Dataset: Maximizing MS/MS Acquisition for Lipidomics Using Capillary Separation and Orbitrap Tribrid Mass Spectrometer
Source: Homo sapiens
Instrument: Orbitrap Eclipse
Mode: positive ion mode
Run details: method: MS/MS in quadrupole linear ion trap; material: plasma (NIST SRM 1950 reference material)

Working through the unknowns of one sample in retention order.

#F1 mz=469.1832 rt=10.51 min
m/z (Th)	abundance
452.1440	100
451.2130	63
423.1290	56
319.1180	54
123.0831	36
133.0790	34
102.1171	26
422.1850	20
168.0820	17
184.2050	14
Ion formula probably C24H30NaO8+. This ion alone may not settle the call.

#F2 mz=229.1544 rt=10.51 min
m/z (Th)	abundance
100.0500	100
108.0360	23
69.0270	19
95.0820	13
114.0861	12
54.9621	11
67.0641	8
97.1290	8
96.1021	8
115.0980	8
Ion formula probably C11H21N2O3+. This scan alone may not settle the call. Much of the strong signal is not assigned to this ion.

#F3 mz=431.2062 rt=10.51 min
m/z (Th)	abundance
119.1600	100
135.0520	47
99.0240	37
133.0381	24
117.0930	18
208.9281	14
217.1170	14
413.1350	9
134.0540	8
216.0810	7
Composition C24H31O7+; not identified further. This scan alone may not settle the call. Much of the strong signal is not assigned to this ion.

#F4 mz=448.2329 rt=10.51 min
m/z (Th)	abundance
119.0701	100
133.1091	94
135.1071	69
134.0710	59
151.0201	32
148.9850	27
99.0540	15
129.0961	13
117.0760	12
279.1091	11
No confident match or formula.

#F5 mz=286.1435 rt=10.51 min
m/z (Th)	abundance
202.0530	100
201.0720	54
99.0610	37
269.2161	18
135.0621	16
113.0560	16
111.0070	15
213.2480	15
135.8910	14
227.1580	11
Ion formula probably C17H20NO3+. Much of the strong signal is not assigned to this ion.

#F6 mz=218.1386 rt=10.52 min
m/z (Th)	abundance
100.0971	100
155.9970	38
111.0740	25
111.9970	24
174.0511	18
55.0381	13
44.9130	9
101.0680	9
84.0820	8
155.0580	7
Ion formula probably C10H20NO4+.

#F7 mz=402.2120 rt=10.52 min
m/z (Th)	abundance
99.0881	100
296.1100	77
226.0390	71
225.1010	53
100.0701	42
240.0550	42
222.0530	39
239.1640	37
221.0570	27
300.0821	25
Likely siloxane background ion. This scan alone may not settle the call. Estimated probability 0.93.

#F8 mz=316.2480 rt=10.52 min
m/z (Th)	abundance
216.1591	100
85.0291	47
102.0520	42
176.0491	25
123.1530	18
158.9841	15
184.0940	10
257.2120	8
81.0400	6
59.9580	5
Ion formula probably C17H34NO4+. Estimated probability 0.85.
Assigned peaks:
  85.0291 = C4H5O2+
  216.1591 = C11H22NO3+

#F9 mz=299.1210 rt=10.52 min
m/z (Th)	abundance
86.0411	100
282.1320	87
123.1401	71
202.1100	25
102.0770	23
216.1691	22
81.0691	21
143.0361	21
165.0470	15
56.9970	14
Composition C17H19N2OS+; not identified further. This scan alone may not settle the call. Much of the strong signal is not assigned to this ion.

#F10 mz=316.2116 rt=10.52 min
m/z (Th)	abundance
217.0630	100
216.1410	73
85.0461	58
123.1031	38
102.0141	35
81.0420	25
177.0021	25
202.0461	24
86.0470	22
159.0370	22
Composition C16H30NO5+; not identified further. This scan alone may not settle the call. Much of the strong signal is not assigned to this ion.

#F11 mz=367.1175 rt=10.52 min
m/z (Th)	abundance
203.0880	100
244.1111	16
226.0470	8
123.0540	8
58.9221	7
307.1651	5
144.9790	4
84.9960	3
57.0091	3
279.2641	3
Ion formula probably C21H19O6+. This scan alone may not settle the call. Much of the strong signal is not assigned to this ion.

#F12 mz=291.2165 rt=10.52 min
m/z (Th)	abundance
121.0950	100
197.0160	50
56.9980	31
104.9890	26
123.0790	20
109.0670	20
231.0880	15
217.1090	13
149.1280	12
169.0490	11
No confident match or formula.

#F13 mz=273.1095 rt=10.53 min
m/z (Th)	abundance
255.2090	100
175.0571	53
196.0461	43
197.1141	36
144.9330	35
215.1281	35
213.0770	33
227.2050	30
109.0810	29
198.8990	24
No annotation.

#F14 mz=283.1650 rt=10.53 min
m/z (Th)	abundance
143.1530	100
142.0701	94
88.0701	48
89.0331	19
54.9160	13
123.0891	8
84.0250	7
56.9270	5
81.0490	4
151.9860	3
Ion formula probably C14H23N2O4+. This scan alone may not settle the call. Much of the strong signal is not assigned to this ion.

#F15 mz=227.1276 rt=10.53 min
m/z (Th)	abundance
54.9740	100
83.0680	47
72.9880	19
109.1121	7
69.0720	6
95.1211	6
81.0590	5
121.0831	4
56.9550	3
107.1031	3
Composition C12H19O4+; not identified further. This scan alone may not settle the call. Much of the strong signal is not assigned to this ion.

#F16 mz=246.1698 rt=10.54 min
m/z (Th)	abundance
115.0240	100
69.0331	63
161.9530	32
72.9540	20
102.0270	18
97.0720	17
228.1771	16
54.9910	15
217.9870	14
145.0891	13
Ion formula probably C12H24NO4+. Much of the strong signal is not assigned to this ion.

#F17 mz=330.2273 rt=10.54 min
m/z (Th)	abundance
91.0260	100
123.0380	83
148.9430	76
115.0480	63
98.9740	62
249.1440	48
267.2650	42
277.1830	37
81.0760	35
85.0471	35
Ion formula probably C17H32NO5+. Much of the strong signal is not assigned to this ion.

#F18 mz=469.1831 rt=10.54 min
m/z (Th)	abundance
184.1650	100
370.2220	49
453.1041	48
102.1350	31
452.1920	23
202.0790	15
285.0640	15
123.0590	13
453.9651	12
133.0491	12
Ion formula probably C24H30NaO8+. This ion alone may not settle the call. Much of the strong signal is not assigned to this ion.

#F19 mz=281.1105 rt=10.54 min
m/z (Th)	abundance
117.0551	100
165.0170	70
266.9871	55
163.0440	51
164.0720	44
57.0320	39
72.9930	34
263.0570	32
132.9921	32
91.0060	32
Not annotated.

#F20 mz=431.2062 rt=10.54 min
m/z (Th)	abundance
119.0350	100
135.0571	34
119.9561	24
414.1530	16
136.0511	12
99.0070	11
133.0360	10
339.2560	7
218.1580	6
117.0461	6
Composition C24H31O7+; not identified further. This scan alone may not settle the call.

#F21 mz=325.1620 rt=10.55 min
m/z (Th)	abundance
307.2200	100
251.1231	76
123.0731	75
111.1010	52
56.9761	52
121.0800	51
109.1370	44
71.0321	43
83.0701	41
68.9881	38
No confident match or formula.

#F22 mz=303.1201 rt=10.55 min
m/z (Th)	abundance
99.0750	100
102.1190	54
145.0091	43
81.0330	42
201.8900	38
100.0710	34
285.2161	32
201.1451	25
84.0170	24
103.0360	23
No annotation.

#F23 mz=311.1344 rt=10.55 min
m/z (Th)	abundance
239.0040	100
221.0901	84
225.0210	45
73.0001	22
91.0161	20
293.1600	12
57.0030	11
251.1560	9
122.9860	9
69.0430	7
Likely siloxane background ion. This scan alone may not settle the call. Estimated probability 0.93.

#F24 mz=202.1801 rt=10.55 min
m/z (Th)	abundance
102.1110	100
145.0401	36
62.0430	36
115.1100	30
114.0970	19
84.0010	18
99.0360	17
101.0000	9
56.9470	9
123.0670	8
Ion formula probably C11H24NO2+. Much of the strong signal is not assigned to this ion.

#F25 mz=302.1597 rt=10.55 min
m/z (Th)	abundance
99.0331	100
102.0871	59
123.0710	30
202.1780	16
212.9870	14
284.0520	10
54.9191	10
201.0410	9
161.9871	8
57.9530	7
Composition C14H24NO6+; not identified further. This scan alone may not settle the call. Much of the strong signal is not assigned to this ion.

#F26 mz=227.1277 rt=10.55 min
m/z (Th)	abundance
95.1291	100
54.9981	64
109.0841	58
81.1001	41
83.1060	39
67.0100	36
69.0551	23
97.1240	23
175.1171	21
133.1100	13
Composition C12H19O4+; not identified further. This scan alone may not settle the call. Much of the strong signal is not assigned to this ion.

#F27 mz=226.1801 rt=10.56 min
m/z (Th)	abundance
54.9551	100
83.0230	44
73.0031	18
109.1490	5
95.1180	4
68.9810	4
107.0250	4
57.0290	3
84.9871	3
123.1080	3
Composition C13H24NO2+; not identified further. This scan alone may not settle the call. Much of the strong signal is not assigned to this ion.

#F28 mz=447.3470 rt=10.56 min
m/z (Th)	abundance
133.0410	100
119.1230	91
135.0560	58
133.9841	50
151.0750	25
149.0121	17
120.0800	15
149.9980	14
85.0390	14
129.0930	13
No annotation.

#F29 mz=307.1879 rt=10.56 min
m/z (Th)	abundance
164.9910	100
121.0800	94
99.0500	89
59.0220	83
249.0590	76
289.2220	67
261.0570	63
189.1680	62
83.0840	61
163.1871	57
No confident match or formula.

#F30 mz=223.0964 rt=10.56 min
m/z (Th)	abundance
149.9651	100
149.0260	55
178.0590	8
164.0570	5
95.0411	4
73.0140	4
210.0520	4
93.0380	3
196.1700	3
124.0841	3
Ion formula probably C12H15O4+. Much of the strong signal is not assigned to this ion.

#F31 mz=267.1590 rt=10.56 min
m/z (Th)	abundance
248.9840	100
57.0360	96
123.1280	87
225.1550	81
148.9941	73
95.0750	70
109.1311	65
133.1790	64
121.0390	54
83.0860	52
Ion formula probably C15H23O4+. Much of the strong signal is not assigned to this ion.

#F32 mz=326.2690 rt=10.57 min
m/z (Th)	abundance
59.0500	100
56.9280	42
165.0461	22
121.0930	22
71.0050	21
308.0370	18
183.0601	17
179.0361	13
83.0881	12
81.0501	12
Ion formula probably C19H36NO3+.

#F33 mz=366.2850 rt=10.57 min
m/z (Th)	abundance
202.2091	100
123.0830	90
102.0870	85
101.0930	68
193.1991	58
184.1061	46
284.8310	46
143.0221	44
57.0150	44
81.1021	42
No annotation.

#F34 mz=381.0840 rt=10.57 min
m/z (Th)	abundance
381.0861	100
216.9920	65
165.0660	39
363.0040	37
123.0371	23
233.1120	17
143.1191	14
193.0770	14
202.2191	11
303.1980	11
Not annotated.
